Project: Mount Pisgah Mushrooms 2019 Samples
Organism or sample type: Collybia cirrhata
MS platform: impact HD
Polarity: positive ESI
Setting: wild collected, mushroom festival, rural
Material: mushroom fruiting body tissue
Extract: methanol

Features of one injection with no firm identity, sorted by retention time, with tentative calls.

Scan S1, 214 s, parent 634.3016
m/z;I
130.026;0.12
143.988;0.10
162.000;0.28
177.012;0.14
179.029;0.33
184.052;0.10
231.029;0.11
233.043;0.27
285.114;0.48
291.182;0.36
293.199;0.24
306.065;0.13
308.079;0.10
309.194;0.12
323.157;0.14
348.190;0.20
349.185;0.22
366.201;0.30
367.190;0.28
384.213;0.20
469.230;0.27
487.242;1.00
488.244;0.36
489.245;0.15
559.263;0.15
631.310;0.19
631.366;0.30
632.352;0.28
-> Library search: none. No formula scored well.

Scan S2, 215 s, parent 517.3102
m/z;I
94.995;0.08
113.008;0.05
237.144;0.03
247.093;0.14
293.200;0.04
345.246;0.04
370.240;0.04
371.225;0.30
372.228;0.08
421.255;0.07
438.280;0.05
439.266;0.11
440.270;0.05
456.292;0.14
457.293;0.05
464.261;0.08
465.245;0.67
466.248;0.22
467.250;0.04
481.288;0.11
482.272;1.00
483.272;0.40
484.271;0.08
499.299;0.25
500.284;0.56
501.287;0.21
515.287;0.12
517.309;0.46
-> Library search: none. No formula scored well. Neutral losses: NH3 to 500.284, H2O to 499.299, H2O + NH3 to 482.272, 2 H2O to 481.288.

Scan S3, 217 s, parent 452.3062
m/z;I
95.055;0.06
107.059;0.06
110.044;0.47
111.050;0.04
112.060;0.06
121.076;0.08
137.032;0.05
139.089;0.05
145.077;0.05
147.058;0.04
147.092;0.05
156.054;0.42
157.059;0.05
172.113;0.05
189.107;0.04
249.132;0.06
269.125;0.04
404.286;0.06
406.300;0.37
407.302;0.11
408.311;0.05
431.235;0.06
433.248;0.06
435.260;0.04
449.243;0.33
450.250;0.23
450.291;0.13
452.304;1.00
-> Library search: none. No formula scored well. Neutral losses: CH2O2 to 406.300. Low-mass fragments fit 121.076 C7H9N2+.

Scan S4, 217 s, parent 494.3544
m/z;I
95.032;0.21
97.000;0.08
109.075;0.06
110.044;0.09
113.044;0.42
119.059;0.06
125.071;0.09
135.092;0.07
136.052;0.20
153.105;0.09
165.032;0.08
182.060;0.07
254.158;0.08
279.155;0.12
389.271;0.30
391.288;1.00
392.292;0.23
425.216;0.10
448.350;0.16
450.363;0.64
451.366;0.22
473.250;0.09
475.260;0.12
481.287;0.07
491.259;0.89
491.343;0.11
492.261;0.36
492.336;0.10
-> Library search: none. No formula scored well. Neutral losses: CO2 to 450.363. Low-mass fragments fit 125.071 C6H9N2O+, 109.075 C6H9N2+.

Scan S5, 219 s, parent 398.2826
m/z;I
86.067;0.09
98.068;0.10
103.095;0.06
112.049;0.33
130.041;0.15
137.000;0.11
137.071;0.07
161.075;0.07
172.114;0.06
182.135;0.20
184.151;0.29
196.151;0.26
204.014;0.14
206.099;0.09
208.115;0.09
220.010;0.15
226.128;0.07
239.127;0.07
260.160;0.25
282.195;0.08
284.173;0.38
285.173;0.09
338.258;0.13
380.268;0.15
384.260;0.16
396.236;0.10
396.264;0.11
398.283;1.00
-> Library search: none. No formula scored well. Low-mass fragments fit 137.071 C7H9N2O+.

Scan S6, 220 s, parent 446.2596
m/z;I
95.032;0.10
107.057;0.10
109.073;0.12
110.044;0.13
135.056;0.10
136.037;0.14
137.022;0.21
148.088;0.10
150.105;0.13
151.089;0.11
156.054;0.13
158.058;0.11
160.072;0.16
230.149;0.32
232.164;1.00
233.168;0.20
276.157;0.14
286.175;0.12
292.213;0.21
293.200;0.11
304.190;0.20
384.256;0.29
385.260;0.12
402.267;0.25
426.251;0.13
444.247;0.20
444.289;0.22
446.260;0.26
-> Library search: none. No formula scored well. Neutral losses: HF to 426.251.

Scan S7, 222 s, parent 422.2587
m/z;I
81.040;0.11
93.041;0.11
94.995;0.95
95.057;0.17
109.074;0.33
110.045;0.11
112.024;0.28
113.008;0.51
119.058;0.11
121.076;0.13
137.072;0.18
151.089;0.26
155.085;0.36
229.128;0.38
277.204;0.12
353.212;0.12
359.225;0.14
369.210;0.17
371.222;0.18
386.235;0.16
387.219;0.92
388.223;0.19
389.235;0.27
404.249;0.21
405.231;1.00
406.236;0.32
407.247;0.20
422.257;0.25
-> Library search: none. No formula scored well. Neutral losses: NH3 to 405.231, H2O to 404.249, H2O + NH3 to 387.219, 2 H2O to 386.235. Low-mass fragments fit 121.076 C7H9N2+.

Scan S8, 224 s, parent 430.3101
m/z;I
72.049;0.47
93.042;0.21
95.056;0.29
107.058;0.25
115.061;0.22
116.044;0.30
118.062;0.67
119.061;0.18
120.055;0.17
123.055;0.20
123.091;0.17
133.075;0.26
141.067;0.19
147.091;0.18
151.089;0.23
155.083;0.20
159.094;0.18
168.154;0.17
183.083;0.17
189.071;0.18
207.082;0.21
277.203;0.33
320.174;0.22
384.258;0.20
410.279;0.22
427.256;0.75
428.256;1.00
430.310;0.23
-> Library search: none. No formula scored well. Low-mass fragments fit 147.091 C9H11N2+, 123.091 C7H11N2+, 119.061 C7H7N2+.

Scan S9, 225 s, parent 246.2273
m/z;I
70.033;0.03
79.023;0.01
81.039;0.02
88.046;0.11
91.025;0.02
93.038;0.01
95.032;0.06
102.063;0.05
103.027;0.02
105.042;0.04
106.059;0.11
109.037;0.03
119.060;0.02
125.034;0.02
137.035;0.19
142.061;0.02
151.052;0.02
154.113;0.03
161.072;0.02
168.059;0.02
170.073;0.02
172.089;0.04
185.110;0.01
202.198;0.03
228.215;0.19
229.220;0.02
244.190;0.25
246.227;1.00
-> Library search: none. No formula scored well. Neutral losses: H2O to 228.215.

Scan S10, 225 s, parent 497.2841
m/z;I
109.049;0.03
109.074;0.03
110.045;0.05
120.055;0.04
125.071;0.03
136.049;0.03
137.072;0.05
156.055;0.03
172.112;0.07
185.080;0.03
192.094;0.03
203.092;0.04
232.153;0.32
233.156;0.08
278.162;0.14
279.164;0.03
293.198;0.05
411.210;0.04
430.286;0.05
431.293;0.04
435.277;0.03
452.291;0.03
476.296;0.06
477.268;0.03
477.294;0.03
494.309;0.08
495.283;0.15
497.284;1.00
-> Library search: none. No formula scored well. Low-mass fragments fit 172.112 C12H14N+, 109.049 C3H9O4+.

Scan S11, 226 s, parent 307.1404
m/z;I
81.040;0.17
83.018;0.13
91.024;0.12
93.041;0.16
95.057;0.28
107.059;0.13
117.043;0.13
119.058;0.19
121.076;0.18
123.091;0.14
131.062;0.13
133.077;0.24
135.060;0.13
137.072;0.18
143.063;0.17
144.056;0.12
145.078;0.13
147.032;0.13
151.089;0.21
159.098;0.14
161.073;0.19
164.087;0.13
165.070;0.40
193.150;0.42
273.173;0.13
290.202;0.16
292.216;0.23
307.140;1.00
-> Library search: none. No formula scored well. Low-mass fragments fit 123.091 C7H11N2+, 121.076 C7H9N2+.

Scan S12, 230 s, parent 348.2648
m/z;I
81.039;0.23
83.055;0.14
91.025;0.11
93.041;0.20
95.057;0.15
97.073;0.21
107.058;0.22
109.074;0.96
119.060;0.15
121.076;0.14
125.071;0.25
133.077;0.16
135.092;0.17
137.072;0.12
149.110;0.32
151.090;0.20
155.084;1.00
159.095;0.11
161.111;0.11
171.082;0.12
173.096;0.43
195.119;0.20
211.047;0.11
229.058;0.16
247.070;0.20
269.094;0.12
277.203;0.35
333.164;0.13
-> Ion formula probably C20H34N3O2+. This ion alone may not settle the call. Much of the strong signal is not assigned to this ion.

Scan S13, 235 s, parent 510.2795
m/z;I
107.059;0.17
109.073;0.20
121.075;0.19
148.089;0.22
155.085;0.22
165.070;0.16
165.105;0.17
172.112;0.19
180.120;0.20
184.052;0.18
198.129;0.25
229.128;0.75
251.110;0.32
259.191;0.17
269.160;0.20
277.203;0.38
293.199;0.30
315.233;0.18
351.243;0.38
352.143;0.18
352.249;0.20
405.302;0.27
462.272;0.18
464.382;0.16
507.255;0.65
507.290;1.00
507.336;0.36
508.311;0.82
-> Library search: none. No formula scored well. Low-mass fragments fit 172.112 C12H14N+, 155.085 C12H11+, 121.075 C7H9N2+.

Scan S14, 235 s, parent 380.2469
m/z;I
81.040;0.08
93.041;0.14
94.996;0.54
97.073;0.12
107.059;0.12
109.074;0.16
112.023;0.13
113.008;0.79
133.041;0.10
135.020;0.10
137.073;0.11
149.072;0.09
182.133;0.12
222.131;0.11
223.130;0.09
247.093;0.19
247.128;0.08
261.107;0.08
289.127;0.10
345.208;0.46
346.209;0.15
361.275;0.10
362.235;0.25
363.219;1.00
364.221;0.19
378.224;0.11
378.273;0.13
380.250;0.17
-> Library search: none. No formula scored well. Neutral losses: NH3 to 363.219, H2O to 362.235, H2O + NH3 to 345.208.

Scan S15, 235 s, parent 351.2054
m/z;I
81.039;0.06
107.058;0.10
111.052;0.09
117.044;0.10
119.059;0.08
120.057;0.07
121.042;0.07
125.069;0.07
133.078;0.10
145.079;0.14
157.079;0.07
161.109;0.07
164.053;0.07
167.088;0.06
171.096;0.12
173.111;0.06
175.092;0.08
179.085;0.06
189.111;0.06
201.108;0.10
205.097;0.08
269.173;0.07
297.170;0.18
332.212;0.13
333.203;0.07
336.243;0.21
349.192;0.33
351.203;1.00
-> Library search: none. No formula scored well. Low-mass fragments fit 117.044 C7H5N2+.

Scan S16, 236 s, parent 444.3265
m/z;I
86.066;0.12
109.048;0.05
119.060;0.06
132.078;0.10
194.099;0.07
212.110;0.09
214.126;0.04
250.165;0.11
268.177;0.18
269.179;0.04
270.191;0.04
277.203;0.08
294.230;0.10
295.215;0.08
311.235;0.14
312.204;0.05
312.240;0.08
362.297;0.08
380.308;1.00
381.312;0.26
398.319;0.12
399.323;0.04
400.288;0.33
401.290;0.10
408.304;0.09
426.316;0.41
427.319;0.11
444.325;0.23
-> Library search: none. Formula candidates: C23H46N3O3S+ (score 0.11, explains 75%). Neutral losses: H2O to 426.316, CH2O2 to 398.319, CH2O2 + H2O to 380.308. Low-mass fragments fit 119.060 C7H7N2+.

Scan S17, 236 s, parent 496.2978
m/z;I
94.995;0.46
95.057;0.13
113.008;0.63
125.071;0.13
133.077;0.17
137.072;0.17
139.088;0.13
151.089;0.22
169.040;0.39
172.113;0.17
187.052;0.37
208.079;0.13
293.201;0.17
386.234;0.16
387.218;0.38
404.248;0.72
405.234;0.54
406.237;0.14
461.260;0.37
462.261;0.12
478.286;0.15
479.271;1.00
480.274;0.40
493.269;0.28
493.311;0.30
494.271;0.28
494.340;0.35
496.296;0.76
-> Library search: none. No formula scored well. Neutral losses: NH3 to 479.271, H2O to 478.286, H2O + NH3 to 461.260, C3H9NO2 to 405.234.

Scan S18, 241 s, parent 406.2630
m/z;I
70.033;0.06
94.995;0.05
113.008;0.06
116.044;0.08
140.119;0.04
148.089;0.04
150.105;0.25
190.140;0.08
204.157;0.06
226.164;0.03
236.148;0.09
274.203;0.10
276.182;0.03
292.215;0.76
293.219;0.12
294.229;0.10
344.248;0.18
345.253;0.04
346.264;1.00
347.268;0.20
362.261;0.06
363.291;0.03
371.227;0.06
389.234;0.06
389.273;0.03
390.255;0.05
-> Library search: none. No formula scored well.

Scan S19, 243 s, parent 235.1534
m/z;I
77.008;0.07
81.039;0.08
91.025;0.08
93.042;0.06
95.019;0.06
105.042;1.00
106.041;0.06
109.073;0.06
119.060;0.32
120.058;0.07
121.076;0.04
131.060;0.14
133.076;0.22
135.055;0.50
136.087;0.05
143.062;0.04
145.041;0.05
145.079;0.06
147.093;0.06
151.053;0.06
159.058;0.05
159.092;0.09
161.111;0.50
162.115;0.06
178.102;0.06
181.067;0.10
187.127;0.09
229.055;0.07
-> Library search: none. No formula scored well. Low-mass fragments fit 136.087 C7H10N3+, 133.076 C8H9N2+, 131.060 C8H7N2+, 119.060 C7H7N2+.
